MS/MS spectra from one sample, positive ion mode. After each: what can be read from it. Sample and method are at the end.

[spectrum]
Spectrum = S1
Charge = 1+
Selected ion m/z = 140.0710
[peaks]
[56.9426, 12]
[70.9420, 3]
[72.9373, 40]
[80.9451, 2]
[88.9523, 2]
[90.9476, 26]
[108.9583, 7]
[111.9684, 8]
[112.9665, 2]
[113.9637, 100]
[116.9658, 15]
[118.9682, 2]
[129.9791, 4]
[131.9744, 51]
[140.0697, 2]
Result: Likely inorganic or metal-containing ion. Confidence 0.80. It comes off at 0.1 min.

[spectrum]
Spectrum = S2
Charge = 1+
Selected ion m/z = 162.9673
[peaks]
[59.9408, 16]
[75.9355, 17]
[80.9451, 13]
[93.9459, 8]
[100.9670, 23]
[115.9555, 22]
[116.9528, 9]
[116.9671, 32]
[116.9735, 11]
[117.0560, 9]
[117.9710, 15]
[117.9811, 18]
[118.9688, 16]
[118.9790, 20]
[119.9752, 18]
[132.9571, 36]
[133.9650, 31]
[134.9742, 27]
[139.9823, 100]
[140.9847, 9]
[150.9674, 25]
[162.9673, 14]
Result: Likely inorganic or metal-containing ion. Confidence 0.80. It comes off at 0.3 min.

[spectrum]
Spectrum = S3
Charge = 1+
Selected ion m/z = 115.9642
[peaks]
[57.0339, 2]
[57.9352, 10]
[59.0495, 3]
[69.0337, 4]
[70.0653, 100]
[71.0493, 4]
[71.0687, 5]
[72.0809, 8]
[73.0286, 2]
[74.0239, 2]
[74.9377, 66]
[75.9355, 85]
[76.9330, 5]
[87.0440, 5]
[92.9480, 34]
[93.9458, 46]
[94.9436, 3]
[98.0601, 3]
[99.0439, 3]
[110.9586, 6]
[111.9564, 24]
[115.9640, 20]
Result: Likely inorganic or metal-containing ion. Confidence 0.80. It comes off at 0.3 min.

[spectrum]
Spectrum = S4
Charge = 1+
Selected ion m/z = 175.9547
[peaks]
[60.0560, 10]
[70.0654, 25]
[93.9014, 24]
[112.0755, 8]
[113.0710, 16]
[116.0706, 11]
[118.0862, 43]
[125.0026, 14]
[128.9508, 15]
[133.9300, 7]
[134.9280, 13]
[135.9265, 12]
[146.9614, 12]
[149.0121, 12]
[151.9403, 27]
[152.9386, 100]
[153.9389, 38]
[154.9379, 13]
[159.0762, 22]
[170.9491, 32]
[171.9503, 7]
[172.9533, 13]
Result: Likely inorganic or metal-containing ion. Confidence 0.80. It comes off at 0.3 min.

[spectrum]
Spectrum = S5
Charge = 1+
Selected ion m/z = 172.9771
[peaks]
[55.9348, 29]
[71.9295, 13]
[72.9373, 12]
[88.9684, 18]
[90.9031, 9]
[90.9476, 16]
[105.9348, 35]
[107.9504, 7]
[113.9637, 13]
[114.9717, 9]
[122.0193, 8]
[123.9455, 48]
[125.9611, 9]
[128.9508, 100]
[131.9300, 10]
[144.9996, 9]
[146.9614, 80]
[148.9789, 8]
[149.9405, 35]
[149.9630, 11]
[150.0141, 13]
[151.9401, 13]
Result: Likely inorganic or metal-containing ion. Confidence 0.80. It comes off at 0.4 min.

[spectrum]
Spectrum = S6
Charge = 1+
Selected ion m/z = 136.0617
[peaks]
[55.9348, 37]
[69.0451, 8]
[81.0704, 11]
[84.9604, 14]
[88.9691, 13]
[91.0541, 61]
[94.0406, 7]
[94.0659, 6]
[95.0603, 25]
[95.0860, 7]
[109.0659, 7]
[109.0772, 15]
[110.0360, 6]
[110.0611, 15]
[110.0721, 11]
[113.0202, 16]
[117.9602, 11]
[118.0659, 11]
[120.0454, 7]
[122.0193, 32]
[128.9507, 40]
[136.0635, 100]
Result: Ion formula probably C5H6N5+. The call may need more than this one scan. Much of the strong signal is not assigned to this ion. It comes off at 0.4 min.

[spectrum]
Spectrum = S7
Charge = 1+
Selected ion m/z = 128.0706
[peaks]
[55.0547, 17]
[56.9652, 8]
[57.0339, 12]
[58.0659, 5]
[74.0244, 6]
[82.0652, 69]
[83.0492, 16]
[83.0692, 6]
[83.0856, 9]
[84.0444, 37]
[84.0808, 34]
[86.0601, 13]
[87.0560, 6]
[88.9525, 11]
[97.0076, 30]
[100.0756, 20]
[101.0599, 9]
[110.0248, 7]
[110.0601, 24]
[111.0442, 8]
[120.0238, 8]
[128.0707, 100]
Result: Likely formula C6H9NO2 ([M+H]+, ion C6H10NO2+). Confidence 0.80. It comes off at 0.4 min.
Possible structures for C6H11NO3 [M+H-H2O]+ (probability): Allysine, NC(CCCC=O)C(=O)O 10%; 5-oxo-norleucine, CC(=O)CCC(N)C(=O)O 5%; not listed 85%
Fragment ions: m/z 55.0547 C4H7+ loss of C2H3NO2; m/z 57.0339 C3H5O+ loss of C3H5NO; m/z 58.0659 C3H8N+ loss of C3H2O2; m/z 74.0244 C2H4NO2+ loss of C4H6; m/z 82.0652 C5H8N+ loss of CH2O2; m/z 83.0492 C5H7O+ loss of CH3NO; m/z 84.0444 C4H6NO+ loss of C2H4O; m/z 84.0808 C5H10N+ loss of CO2; m/z 86.0601 C4H8NO+ loss of C2H2O; m/z 100.0756 C5H10NO+ loss of CO; m/z 101.0599 C5H9O2+ loss of HCN; m/z 110.0601 C6H8NO+ loss of H2O; m/z 111.0442 C6H7O2+ loss of NH3; m/z 128.0707 C6H10NO2+ precursor

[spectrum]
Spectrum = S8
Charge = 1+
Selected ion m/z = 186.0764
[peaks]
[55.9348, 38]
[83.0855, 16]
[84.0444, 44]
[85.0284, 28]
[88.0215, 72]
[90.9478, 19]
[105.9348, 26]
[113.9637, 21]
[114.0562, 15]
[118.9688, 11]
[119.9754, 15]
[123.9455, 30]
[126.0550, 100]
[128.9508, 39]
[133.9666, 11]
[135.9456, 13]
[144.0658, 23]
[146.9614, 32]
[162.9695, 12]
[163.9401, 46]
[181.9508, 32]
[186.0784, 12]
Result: Composition C8H12NO4+; not identified further. Much of the strong signal is not assigned to this ion. It comes off at 0.4 min.

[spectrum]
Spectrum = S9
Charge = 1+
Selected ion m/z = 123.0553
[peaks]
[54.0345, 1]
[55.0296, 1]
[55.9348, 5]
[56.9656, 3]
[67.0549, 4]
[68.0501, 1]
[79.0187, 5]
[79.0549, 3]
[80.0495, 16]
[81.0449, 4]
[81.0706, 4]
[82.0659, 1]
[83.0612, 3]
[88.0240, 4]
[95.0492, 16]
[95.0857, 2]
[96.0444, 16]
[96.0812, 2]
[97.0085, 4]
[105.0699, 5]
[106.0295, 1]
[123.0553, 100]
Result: Likely Nicotinamide, NC(=O)c1cccnc1 (C6H6N2O, [M+H]+). Class: Pyridines and derivatives. Confidence 0.80. It comes off at 0.4 min.
Possible structures for C6H6N2O [M+H]+ (probability): Nicotinamide, NC(=O)c1cccnc1 80%; not listed 20%
Fragment ions: m/z 54.0345 C3H4N+ loss of C3H3NO; m/z 55.0296 C2H3N2+ loss of C4H4O; m/z 67.0549 C5H7+ loss of CN2O; m/z 68.0501 C4H6N+ loss of C2HNO; m/z 79.0187 C5H3O+ loss of CH4N2; m/z 80.0495 C5H6N+ loss of HNCO; m/z 81.0449 C4H5N2+ loss of C2H2O; m/z 96.0444 C5H6NO+ loss of HCN; m/z 106.0295 C6H4NO+ loss of NH3; m/z 123.0553 C6H7N2O+ precursor

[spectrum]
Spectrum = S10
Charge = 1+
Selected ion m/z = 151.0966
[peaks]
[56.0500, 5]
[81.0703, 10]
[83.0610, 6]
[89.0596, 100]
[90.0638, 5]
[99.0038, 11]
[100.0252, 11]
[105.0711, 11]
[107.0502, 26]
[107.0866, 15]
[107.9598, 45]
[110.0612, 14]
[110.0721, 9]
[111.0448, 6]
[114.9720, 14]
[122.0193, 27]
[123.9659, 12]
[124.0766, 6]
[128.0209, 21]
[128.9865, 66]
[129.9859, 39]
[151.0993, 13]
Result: Likely formula C6H14O4 ([M+H]+, ion C6H15O4+). Much of the strong signal is not assigned to this ion. It comes off at 0.5 min.

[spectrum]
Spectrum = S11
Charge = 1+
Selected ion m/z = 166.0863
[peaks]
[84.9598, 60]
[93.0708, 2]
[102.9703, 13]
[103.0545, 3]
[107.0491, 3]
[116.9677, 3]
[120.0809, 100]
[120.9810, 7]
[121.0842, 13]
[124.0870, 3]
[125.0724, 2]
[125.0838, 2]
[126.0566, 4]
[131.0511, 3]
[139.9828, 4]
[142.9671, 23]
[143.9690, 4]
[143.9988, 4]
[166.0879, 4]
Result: Likely Phenylalanine, NC(Cc1ccccc1)C(=O)O or a close isomer (C9H11NO2, [M+H]+). Much of the strong signal is not assigned to this ion. It comes off at 0.6 min.

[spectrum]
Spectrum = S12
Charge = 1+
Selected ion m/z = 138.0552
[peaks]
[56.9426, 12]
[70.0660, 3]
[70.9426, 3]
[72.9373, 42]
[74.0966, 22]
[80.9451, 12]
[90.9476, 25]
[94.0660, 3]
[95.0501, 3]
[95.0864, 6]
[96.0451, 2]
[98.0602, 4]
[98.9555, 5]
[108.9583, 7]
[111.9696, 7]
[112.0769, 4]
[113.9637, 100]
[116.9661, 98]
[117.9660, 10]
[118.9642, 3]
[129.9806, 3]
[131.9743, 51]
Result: Ion formula probably C7H8NO2+. Much of the strong signal is not assigned to this ion. It comes off at 0.7 min.

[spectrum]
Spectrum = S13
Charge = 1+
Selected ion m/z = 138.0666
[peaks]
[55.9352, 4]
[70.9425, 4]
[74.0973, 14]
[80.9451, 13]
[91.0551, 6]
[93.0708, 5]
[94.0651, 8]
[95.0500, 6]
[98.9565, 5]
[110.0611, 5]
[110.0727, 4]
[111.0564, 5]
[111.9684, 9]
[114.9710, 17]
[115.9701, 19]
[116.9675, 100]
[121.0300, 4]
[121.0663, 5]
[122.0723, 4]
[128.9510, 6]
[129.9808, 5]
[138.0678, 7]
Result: Ion formula probably C6H8N3O+. The call may need more than this one scan. Much of the strong signal is not assigned to this ion. It comes off at 0.8 min.

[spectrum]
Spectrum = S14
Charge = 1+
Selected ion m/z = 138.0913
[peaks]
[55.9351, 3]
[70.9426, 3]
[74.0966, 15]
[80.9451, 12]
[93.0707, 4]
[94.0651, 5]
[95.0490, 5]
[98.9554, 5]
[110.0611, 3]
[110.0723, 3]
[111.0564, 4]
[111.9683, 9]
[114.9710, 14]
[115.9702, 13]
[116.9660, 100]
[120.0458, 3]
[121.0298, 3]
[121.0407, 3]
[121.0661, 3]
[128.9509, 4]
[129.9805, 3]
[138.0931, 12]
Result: Composition C8H12NO+; not identified further. Another ion of the same compound would help confirm this. Much of the strong signal is not assigned to this ion. It comes off at 1.0 min.

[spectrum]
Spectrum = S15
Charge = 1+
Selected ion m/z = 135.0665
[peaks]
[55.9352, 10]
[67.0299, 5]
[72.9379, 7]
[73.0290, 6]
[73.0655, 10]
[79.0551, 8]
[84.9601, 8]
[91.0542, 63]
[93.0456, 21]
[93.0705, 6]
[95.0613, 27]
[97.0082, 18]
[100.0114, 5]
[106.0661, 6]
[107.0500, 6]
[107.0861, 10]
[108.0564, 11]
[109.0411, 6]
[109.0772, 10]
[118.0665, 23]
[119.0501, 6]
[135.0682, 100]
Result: Likely formula C6H6N4 ([M+H]+, ion C6H7N4+). It comes off at 1.0 min.

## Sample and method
MS platform: Q-Exactive
Sample: run type: blank
Data set: Mouse Fecal Metabolites
